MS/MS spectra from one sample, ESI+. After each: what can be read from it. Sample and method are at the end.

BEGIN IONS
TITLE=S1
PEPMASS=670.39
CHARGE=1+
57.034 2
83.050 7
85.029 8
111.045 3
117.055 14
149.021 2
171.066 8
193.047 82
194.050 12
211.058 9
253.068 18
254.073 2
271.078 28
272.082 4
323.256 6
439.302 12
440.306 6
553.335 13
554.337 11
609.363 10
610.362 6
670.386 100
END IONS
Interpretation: By mass alone: 171.066 C8H11O4+, 117.055 C5H9O3+, 85.029 C4H5O2+, 83.050 C5H7O+. No formula scored well. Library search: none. Retention 7.8 min.

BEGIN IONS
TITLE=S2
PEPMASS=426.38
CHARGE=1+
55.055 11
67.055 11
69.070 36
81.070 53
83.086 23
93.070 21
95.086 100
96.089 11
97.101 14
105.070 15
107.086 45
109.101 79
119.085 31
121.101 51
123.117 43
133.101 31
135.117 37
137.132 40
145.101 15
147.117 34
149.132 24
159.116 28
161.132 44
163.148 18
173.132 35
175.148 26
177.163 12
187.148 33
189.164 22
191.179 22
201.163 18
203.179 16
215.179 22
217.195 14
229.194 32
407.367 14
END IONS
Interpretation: Tentative composition C30H49O+. The selected precursor is its M+1 isotope peak. Retention 7.8 min.

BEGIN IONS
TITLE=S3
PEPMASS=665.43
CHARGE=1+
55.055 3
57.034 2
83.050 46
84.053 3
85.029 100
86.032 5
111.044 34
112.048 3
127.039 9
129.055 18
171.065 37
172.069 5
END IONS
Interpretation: C33H62NO12+; most likely C33H58O12 as [M+NH4]+. No structure assigned. The selected precursor is its M+1 isotope peak. Retention 7.8 min.

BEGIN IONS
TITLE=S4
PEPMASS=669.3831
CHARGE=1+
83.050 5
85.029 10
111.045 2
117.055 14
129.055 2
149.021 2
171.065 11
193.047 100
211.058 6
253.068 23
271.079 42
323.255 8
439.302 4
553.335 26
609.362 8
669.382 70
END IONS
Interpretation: By mass alone: 117.055 C5H9O3+, 85.029 C4H5O2+, 83.050 C5H7O+. No formula scored well. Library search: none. Retention 7.8 min.

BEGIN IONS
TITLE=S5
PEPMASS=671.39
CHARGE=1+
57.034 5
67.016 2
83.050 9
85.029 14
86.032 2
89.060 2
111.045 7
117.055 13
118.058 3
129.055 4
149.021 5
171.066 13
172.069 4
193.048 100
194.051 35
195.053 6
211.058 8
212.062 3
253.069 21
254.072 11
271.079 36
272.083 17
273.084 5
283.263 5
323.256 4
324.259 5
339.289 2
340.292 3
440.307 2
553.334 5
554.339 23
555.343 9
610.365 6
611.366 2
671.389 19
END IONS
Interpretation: By mass alone: 171.066 C8H11O4+, 117.055 C5H9O3+, 111.045 C6H7O2+, 85.029 C4H5O2+, 83.050 C5H7O+. No formula scored well. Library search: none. Retention 7.8 min.

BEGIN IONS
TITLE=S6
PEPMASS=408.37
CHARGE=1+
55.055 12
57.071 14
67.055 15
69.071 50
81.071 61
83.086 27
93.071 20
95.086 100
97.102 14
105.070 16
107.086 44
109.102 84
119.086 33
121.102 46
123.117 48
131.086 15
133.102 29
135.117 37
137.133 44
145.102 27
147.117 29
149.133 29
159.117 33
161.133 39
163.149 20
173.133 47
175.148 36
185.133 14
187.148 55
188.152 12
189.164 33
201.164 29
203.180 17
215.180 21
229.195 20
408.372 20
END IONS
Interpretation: The ion is C30H47+. The selected precursor is its M+1 isotope peak. Retention 7.8 min.

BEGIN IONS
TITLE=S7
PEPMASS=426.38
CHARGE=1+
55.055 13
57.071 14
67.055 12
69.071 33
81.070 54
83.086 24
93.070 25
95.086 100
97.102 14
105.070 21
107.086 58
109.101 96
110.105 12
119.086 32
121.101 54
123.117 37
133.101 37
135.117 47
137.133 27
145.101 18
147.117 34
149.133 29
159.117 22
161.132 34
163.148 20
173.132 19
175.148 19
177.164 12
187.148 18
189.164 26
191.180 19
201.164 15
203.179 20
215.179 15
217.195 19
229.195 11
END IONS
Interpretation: By mass alone: 173.132 C13H17+, 163.148 C12H19+, 161.132 C12H17+, 159.117 C12H15+, 149.133 C11H17+, 147.117 C11H15+, 145.101 C11H13+, 137.133 C10H17+, 135.117 C10H15+, 123.117 C9H15+, 119.086 C9H11+, 109.101 C8H13+, 107.086 C8H11+, 105.070 C8H9+, 97.102 C7H13+, 95.086 C7H11+, 93.070 C7H9+, 83.086 C6H11+, 81.070 C6H9+, 69.071 C5H9+, 67.055 C5H7+, 55.055 C4H7+. No formula scored well. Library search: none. Retention 7.7 min.

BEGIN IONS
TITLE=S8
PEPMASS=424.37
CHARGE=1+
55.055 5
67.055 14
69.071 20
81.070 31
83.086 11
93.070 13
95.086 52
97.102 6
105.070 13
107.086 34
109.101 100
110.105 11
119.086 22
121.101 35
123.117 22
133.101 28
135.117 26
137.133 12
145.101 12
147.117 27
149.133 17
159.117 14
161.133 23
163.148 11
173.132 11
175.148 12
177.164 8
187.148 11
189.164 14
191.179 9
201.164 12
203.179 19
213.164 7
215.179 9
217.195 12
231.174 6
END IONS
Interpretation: By mass alone: 173.132 C13H17+, 163.148 C12H19+, 161.133 C12H17+, 159.117 C12H15+, 149.133 C11H17+, 147.117 C11H15+, 145.101 C11H13+, 137.133 C10H17+, 135.117 C10H15+, 123.117 C9H15+, 119.086 C9H11+, 109.101 C8H13+, 107.086 C8H11+, 105.070 C8H9+, 97.102 C7H13+, 95.086 C7H11+, 93.070 C7H9+, 83.086 C6H11+, 81.070 C6H9+, 69.071 C5H9+, 67.055 C5H7+, 55.055 C4H7+. No formula scored well. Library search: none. Retention 7.7 min.

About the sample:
Organism or sample type: Euphorbiaceae
Mass spectrometer: Q-Exactive Plus
Preparation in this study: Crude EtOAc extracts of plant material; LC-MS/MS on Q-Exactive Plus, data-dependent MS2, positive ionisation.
Method: Q-Exactive Plus, ddMS2, positive mode
Extract: ethyl acetate
Setting: New Caledonia
Material: plant crude extract
Data set: New Caledonian Euphorbiaceae part2
Repository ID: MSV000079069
